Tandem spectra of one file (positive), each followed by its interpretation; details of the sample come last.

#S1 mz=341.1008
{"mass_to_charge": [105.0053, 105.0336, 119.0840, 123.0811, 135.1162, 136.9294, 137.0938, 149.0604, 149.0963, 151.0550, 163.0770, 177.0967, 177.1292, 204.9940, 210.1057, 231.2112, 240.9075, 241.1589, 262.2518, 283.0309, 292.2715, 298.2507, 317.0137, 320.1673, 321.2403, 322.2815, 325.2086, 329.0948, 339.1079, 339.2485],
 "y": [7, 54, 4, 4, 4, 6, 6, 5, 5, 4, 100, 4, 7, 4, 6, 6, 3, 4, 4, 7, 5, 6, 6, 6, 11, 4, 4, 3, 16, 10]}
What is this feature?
Best ion formula, uncertain: C19H17O6+. A better scan would help confirm this. Some main peaks are unassigned, so the spectrum may be mixed. Retention 354 s.

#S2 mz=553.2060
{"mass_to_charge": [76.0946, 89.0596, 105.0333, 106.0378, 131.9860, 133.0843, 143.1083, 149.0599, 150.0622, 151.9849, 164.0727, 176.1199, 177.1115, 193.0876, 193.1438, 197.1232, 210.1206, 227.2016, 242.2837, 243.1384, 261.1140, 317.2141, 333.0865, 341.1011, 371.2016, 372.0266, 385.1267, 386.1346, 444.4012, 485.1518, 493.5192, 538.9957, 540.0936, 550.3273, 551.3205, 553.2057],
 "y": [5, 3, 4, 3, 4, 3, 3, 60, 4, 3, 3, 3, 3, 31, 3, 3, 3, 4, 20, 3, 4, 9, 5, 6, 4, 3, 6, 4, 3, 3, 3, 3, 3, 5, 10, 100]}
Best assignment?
Best ion formula, uncertain: C30H33O10+. Retention 355 s.
Chance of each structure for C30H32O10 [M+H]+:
  0.20 O=C(OCCOCCOCOc1ccccc1)c1ccc(C(=O)OCCOCCOC(=O)c2ccccc2)cc1
  0.80 other
Assigned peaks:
  m/z 89.0596 C4H9O2+
  m/z 105.0333 C7H5O+
  m/z 149.0599 C9H9O2+
  m/z 177.1115 C8H17O4+
  m/z 193.1438 C9H21O4+
  m/z 243.1384 C16H19O2+
  m/z 341.1011 C19H17O6+
  m/z 371.2016 C26H27O2+
  m/z 385.1267 C21H21O7+
  m/z 553.2057 C30H33O10+ precursor

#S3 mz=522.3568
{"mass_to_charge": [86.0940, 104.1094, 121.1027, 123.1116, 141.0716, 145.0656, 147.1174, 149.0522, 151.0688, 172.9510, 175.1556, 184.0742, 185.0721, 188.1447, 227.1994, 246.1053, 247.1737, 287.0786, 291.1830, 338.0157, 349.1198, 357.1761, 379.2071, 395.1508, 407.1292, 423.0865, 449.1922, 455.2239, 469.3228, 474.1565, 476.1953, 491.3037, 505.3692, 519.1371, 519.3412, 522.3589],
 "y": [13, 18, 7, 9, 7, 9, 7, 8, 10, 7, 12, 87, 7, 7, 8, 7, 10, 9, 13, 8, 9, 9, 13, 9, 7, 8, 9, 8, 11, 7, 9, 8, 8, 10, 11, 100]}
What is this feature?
Best ion formula, uncertain: C26H53NO7P+. Retention 355 s.

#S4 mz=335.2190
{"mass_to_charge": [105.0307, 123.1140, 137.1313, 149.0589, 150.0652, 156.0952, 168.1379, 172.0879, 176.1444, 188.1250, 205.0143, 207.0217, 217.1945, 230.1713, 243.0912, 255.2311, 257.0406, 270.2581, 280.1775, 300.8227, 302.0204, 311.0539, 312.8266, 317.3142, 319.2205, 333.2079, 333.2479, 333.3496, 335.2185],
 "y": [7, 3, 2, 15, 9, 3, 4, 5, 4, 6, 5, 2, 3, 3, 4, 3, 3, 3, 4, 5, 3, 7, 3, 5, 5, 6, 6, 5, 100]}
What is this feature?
Best ion formula, uncertain: C18H32NaO4+. Retention 355 s.

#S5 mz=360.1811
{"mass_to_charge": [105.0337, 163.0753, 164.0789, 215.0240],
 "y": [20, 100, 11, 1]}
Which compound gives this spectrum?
Tentatively Di(propylene glycol) dibenzoate, CC(COCC(C)OC(=O)c1ccccc1)OC(=O)c1ccccc1 (C20H22O5, [M+NH4]+). Retention 356 s.
Chance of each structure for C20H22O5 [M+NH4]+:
  0.51 Di(propylene glycol) dibenzoate, CC(COCC(C)OC(=O)c1ccccc1)OC(=O)c1ccccc1
  0.14 2-(2-benzoyloxypropoxy)propyl benzoate, CC(COC(=O)c1ccccc1)OCC(C)OC(=O)c1ccccc1
  0.06 2-(1-benzoyloxypropan-2-yloxy)propyl benzoate, CC(COC(=O)c1ccccc1)OC(C)COC(=O)c1ccccc1
  0.04 3-(3-benzoyloxypropoxy)propyl benzoate, O=C(OCCCOCCCOC(=O)c1ccccc1)c1ccccc1
  0.25 other
Assigned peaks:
  m/z 105.0337 C7H5O+
  m/z 163.0753 C10H11O2+

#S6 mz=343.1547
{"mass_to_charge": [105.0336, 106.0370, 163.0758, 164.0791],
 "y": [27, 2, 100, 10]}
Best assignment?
[M+H]+ of C20H22O5; probably Di(propylene glycol) dibenzoate, CC(COCC(C)OC(=O)c1ccccc1)OC(=O)c1ccccc1 or a near isomer. Likely class: Benzene and substituted derivatives. Retention 357 s.
Chance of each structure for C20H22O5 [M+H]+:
  0.34 Di(propylene glycol) dibenzoate, CC(COCC(C)OC(=O)c1ccccc1)OC(=O)c1ccccc1
  0.11 2-(2-benzoyloxypropoxy)propyl benzoate, CC(COC(=O)c1ccccc1)OCC(C)OC(=O)c1ccccc1
  0.10 3-(3-benzoyloxypropoxy)propyl benzoate, O=C(OCCCOCCCOC(=O)c1ccccc1)c1ccccc1
  0.09 2-(1-benzoyloxypropan-2-yloxy)propyl benzoate, CC(COC(=O)c1ccccc1)OC(C)COC(=O)c1ccccc1
  0.36 other
Assigned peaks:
  m/z 105.0336 C7H5O+
  m/z 163.0758 C10H11O2+

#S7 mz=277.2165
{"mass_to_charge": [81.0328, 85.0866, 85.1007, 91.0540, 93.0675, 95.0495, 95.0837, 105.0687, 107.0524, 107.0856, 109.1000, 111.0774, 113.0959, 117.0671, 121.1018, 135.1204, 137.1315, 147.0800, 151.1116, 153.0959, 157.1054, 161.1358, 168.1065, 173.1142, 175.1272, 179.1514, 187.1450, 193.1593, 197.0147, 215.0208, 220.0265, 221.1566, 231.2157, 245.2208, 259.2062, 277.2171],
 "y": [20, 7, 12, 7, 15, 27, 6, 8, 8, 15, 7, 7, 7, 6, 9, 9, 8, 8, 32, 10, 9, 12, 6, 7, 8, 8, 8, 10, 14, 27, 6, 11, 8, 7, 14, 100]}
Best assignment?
Ion formula C18H29O2+; adduct and structure open. Retention 361 s.

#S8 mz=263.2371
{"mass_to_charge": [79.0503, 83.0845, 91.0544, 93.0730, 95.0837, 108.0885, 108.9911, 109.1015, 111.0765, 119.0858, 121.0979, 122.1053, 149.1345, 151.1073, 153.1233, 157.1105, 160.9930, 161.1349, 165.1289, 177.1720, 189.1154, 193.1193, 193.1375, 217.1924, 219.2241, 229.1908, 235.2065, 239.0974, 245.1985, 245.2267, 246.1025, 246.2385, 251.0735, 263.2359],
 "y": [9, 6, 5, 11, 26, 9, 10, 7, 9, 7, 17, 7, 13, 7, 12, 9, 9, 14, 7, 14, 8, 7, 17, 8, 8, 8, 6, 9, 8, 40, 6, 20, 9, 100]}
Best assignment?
Ion formula C18H31O+; adduct and structure open. Some main peaks are unassigned, so the spectrum may be mixed. Retention 362 s.

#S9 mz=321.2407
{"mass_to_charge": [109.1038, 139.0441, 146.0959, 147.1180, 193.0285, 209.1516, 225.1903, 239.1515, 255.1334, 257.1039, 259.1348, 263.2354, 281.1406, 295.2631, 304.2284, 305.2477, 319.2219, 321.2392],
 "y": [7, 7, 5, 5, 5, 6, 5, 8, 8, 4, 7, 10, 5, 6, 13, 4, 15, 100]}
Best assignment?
Best ion formula, uncertain: C18H34NaO3+. A better scan would help confirm this. Retention 364 s.

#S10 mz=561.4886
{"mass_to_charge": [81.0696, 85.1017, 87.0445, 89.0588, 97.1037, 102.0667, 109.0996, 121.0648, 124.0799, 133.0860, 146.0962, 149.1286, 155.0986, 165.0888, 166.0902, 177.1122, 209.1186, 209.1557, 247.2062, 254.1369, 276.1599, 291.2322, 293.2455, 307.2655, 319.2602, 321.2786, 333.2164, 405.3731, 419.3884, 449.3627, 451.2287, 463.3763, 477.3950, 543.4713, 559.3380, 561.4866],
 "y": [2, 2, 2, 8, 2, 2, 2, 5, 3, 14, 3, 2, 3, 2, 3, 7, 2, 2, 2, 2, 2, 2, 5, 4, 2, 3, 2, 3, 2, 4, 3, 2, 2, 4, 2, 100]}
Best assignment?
Best ion formula, uncertain: C36H65O4+. Retention 364 s.
Assigned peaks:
  m/z 81.0696 C6H9+
  m/z 85.1017 C6H13+
  m/z 87.0445 C4H7O2+
  m/z 121.0648 C8H9O+
  m/z 247.2062 C17H27O+
  m/z 291.2322 C19H31O2+
  m/z 321.2786 C21H37O2+
  m/z 405.3731 C27H49O2+
  m/z 419.3884 C28H51O2+
  m/z 449.3627 C28H49O4+
  m/z 463.3763 C29H51O4+ (C7H14 lost)
  m/z 477.3950 C30H53O4+ (C6H12 lost)
  m/z 561.4866 C36H65O4+ precursor

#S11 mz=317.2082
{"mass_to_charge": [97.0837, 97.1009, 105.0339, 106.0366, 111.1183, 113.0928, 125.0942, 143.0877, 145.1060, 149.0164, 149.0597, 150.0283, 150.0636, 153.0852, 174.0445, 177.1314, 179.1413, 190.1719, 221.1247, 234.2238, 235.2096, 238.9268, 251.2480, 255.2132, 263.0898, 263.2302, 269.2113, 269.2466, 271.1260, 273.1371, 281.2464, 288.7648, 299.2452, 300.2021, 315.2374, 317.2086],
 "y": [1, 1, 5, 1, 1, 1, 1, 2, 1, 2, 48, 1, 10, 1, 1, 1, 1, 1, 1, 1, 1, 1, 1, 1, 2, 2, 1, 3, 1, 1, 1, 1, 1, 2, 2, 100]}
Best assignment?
Best ion formula, uncertain: C18H30NaO3+. A better scan would help confirm this. Retention 365 s.
Assigned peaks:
  m/z 105.0339 C7H5O+
  m/z 149.0597 C9H9O2+
  m/z 317.2086 C18H30NaO3+ precursor

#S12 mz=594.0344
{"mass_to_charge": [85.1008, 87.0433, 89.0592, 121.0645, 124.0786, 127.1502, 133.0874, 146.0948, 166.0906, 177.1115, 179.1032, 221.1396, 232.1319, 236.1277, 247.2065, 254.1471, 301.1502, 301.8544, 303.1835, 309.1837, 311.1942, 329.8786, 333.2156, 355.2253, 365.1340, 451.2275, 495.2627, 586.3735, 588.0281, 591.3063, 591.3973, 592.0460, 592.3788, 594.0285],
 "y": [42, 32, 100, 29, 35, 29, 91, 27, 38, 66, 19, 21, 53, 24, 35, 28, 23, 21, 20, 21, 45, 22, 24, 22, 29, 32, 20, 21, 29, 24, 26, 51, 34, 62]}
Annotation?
Small ions: 89.0592 C4H9O2+, 87.0433 C4H7O2+, 85.1008 C6H13+. Often a marker: 89.0592 (polyethylene glycol unit); isomers are possible. No confident formula. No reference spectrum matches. Retention 365 s.

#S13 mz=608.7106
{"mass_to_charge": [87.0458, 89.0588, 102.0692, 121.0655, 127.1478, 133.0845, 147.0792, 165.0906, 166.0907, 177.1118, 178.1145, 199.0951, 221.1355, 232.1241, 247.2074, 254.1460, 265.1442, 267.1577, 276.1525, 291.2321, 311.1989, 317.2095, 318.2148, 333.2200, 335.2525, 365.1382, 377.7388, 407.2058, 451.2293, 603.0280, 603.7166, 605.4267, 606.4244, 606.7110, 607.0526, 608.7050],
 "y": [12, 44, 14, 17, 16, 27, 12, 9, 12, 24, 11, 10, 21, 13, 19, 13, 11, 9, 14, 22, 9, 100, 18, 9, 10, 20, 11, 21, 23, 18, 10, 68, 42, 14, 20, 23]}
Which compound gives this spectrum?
Small ions: 127.1478 C9H19+, 121.0655 C8H9O+, 89.0588 C4H9O2+. Often a marker: 89.0588 (polyethylene glycol unit); isomers are possible. No confident formula. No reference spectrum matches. Retention 365 s.

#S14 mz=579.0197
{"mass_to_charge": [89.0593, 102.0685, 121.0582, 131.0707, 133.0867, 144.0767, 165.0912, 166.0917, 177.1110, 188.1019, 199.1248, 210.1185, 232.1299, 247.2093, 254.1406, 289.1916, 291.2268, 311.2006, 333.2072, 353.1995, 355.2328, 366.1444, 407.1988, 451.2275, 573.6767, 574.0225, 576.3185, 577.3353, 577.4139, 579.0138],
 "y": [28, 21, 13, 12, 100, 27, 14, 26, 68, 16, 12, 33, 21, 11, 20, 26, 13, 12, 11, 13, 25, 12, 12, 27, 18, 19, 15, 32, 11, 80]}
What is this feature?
Small ions: 133.0867 C6H13O3+, 131.0707 C6H11O3+, 89.0593 C4H9O2+. Often a marker: 133.0867 (polyethylene glycol unit), 89.0593 (polyethylene glycol unit); isomers are possible. No confident formula. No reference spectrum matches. Retention 366 s.

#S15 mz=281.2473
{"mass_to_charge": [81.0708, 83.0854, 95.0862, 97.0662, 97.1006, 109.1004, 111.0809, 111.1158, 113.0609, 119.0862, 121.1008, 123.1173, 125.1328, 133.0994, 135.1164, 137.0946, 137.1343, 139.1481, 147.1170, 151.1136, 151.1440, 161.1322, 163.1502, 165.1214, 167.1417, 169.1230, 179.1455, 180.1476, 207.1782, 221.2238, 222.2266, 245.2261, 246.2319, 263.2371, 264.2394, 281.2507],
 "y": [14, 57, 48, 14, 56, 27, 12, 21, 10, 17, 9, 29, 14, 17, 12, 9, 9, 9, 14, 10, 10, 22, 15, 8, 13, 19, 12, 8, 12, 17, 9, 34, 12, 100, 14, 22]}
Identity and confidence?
Likely formula C18H32O2 ([M+H]+, ion C18H33O2+). Likely class: Fatty Acyls. Retention 366 s.
Assigned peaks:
  m/z 81.0708 C6H9+
  m/z 83.0854 C6H11+
  m/z 95.0862 C7H11+
  m/z 97.1006 C7H13+
  m/z 109.1004 C8H13+
  m/z 111.0809 C7H11O+
  m/z 119.0862 C9H11+
  m/z 121.1008 C9H13+
  m/z 123.1173 C9H15+
  m/z 125.1328 C9H17+
  m/z 135.1164 C10H15+
  m/z 139.1481 C10H19+
  m/z 147.1170 C11H15+
  m/z 169.1230 C10H17O2+
  m/z 245.2261 C18H29+ (2 H2O lost)
  m/z 263.2371 C18H31O+ (H2O lost)
  m/z 281.2507 C18H33O2+ precursor

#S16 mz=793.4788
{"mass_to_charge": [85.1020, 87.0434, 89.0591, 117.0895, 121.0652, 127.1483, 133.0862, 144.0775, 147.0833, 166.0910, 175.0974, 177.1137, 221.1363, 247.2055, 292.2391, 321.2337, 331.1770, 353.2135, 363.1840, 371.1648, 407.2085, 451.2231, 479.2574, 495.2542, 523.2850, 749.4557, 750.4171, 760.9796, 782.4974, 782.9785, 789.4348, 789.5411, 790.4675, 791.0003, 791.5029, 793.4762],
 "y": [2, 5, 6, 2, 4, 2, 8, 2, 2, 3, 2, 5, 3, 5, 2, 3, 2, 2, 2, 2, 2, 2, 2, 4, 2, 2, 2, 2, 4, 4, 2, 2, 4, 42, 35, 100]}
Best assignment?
Small ions: 133.0862 C6H13O3+, 127.1483 C9H19+, 121.0652 C8H9O+, 89.0591 C4H9O2+, 87.0434 C4H7O2+, 85.1020 C6H13+. Often a marker: 133.0862 (polyethylene glycol unit), 89.0591 (polyethylene glycol unit); isomers are possible. No confident formula. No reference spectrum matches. Retention 367 s.

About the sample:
Species: Homo sapiens
Acquired on: maXis
Preparation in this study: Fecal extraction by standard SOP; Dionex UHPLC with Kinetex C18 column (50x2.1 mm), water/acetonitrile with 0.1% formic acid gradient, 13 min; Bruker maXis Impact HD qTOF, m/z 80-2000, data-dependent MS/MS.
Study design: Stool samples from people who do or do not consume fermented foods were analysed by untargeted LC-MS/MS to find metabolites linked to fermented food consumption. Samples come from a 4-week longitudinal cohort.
This injection: material: feces
Project: Danone fermentation study
Keywords: fecal, fermentation, fermented foods
